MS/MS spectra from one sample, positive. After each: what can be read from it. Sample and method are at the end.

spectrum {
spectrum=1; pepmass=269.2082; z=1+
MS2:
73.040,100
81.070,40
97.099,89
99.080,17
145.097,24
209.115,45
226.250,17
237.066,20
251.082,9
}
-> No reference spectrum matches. No formula scored well.

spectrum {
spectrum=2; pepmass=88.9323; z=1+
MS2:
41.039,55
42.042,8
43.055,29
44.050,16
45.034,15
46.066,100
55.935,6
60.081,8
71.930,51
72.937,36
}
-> Reads as iron adduct ion (FeHO2+). (p = 0.97).

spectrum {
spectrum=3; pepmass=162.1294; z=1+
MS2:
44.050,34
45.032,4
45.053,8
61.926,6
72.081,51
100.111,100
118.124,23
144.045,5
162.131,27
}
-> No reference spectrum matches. No formula scored well. By mass alone: 100.111 C6H14N+, 72.081 C4H10N+, 44.050 C2H6N+.

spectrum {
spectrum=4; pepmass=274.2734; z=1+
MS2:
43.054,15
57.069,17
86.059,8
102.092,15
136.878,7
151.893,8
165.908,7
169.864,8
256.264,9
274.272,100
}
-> [M+H]+ of C16H35NO2; a weak lead is Lauryldiethanolamine, CCCCCCCCCCCCN(CCO)CCO or something close to it.

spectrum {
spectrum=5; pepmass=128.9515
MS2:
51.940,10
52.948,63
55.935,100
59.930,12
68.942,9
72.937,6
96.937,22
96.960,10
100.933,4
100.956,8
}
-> Likely inorganic or metal-containing ion. (p = 0.80).

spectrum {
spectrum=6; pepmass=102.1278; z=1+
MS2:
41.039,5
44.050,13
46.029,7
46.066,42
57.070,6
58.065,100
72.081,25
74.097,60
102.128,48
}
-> Likely Triethylamine, CCN(CC)CC (C6H15N, [M+H]+). Class: Organonitrogen compounds. (p = 0.80).
Peaks: 41.039 C3H5+ (loss of C3H11N) | 44.050 C2H6N+ (loss of C4H10) | 46.066 C2H8N+ (loss of C4H8) | 57.070 C4H9+ (loss of C2H7N) | 58.065 C3H8N+ (loss of C3H8) | 72.081 C4H10N+ (loss of C2H6) | 74.097 C4H12N+ (loss of C2H4) | 102.128 precursor
Ranked candidates for C6H15N [M+H]+: Triethylamine, CCN(CC)CC: 80% | something else: 20%

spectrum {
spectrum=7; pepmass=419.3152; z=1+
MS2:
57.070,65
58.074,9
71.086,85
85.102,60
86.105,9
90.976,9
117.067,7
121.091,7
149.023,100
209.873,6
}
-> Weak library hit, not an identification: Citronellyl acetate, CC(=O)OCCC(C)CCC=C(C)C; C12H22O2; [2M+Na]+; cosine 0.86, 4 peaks. Candidate ion formulas, none certain: C26H43O4+ (score 0.77, explains 54%). The first would be C26H42O4 as [M+H]+. Under C26H43O4+: fragments: 149.023 C8H5O3+, 85.102 C6H13+, 71.086 C5H11+, 57.070 C4H9+.

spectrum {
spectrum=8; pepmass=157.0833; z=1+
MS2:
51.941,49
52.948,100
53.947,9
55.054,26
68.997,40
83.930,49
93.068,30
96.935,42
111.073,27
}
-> Likely inorganic or metal-containing ion. (p = 0.80).

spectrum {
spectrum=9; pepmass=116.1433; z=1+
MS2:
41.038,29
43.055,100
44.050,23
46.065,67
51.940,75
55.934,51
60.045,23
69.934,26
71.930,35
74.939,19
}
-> Likely formula C7H17N ([M+H]+, ion C7H18N+). Much of the strong signal is not assigned to this ion.

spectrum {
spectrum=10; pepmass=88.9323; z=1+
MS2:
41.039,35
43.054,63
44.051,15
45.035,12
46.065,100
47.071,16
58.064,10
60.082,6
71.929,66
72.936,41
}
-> Reads as iron adduct ion (FeHO2+). (p = 0.97).

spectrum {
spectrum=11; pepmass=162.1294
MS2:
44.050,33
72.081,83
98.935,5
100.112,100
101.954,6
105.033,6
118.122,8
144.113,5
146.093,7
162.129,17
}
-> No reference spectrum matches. No formula scored well. By mass alone: 100.112 C6H14N+, 44.050 C2H6N+.

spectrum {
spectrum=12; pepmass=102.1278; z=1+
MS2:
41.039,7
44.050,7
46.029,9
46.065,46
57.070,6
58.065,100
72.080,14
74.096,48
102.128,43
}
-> Likely Triethylamine, CCN(CC)CC (C6H15N, [M+H]+). Class: Organonitrogen compounds. (p = 0.80).
Peaks: 41.039 C3H5+ (loss of C3H11N) | 44.050 C2H6N+ (loss of C4H10) | 46.065 C2H8N+ (loss of C4H8) | 57.070 C4H9+ (loss of C2H7N) | 58.065 C3H8N+ (loss of C3H8) | 72.080 C4H10N+ (loss of C2H6) | 74.096 C4H12N+ (loss of C2H4) | 102.128 precursor
Ranked candidates for C6H15N [M+H]+: Triethylamine, CCN(CC)CC: 80% | something else: 20%

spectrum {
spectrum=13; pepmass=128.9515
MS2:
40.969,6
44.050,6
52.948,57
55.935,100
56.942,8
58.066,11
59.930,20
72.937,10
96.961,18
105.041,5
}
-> Likely inorganic or metal-containing ion. (p = 0.80).

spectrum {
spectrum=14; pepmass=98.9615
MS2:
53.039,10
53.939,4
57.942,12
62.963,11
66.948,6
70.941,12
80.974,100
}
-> Likely inorganic or metal-containing ion. (p = 0.80).

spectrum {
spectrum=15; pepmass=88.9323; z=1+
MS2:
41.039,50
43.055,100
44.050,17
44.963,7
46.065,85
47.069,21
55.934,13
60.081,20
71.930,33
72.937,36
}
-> Reads as iron adduct ion (FeHO2+). (p = 0.97).

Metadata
Sample origin: Homo sapiens
Acquired on: 6545 Q-TOF LC/MS
Study: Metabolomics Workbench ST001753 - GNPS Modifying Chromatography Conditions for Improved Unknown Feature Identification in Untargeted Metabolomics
Keywords: GNPS
